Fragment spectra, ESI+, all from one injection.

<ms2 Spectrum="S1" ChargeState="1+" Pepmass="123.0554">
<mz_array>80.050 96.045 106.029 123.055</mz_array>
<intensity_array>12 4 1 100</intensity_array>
<assignment>"C5H6N+ (HNCO lost)" "C5H6NO+ (HCN lost)" "C6H4NO+ (NH3 lost)" "C6H7N2O+ (precursor)"</assignment>
</ms2>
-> [M+H]+ of C6H6N2O, probably Nicotinamide, NC(=O)c1cccnc1. Retention 581 s. CE 30.
Ranked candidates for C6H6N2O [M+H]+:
  75% Nicotinamide, NC(=O)c1cccnc1
  25% not listed

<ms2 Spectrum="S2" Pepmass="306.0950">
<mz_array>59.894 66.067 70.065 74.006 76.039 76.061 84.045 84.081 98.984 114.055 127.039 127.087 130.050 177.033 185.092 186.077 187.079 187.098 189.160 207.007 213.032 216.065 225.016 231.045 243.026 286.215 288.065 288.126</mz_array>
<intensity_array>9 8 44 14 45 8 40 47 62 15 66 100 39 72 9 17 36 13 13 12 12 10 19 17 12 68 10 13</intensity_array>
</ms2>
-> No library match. No formula scored well. By mass alone: 130.050 C5H8NO3+, 127.087 C6H11N2O+, 127.039 C6H7O3+, 114.055 C5H8NO2+, 84.081 C5H10N+, 84.045 C4H6NO+, 76.039 C2H6NO2+, 70.065 C4H8N+. Often a marker: 84.081 (lysine or pipecolate immonium), 84.045 (glutamate or glutamine fragment), 70.065 (proline immonium); isomers are possible. Retention 584 s. CE 30.

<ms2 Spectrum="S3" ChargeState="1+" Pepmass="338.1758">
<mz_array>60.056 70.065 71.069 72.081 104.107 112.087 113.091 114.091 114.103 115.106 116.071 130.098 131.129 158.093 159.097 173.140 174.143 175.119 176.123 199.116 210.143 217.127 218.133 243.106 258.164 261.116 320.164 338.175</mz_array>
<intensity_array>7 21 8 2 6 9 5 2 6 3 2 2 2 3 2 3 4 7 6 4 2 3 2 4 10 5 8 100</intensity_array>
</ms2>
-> Ion C12H25N4O7+, likely [M+H]+ of C12H24N4O7; structure open. The selected precursor is its M+1 isotope peak. Retention 587 s. CE 30.

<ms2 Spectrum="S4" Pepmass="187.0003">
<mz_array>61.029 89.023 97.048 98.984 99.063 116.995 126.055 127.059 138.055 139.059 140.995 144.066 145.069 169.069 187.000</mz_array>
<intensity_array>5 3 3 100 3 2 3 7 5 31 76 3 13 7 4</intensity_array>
<assignment>"C2H5O2+ (CH3O5P lost)" "" "" "H4O4P+ (C3H4O3 lost)" "" "" "" "" "" "" "C2H6O5P+ (CH2O2 lost)" "" "" "" "C3H8O7P+ (precursor)"</assignment>
</ms2>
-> [M+H]+ of C3H7O7P, probably 3-phosphoglyceric acid, O=C(O)C(O)COP(=O)(O)O. Likely class: Organooxygen compounds. This scan alone may not settle the call. Retention 589 s. CE 30.
Ranked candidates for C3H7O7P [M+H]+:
  74% 3-phosphoglyceric acid, O=C(O)C(O)COP(=O)(O)O
  6% 2-phosphoglyceric acid, O=C(O)C(CO)OP(=O)(O)O
  20% not listed

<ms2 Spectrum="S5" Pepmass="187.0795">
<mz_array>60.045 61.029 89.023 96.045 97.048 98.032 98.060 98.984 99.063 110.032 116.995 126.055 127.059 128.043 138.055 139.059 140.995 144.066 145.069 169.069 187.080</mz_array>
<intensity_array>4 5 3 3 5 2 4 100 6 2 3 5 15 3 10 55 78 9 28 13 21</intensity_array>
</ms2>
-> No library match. No formula scored well. The spectrum may be mixed. Retention 590 s. CE 30.

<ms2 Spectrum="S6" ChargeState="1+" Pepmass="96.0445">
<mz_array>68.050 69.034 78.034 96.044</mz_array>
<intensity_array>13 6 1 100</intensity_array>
<assignment>"C4H6N+ (CO lost)" "C4H5O+ (HCN lost)" "C5H4N+ (H2O lost)" "C5H6NO+ (precursor)"</assignment>
</ms2>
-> Ion C5H6NO+, likely [M+H]+ of C5H5NO; structure open. Retention 591 s. CE 30.

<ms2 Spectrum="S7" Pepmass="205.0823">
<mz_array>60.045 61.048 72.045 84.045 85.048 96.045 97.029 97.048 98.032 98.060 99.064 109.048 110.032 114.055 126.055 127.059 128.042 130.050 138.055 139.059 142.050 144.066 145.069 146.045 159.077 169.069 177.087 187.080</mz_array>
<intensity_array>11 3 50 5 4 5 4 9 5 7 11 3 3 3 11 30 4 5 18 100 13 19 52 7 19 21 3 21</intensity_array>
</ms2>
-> Best ion formula, uncertain: C7H13N2O5+. The spectrum may be mixed. Retention 592 s. CE 30.

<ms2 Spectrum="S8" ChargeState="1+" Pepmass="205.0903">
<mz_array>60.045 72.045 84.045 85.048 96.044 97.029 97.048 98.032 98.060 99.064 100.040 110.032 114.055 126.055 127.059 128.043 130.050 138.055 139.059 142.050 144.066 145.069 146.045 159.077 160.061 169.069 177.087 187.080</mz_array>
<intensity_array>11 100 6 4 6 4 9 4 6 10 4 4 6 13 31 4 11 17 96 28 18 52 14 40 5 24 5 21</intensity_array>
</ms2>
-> The ion is C8H14NO5+. The selected precursor is its M+1 isotope peak. Retention 592 s. CE 30.

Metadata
Organism or sample type: Arabidopsis thaliana
MS platform: Thermo Q Exactive HF hybrid Orbitrap
This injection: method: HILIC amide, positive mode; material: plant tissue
Title: Arabidopsis Nit1 knockout metabolomics
Repository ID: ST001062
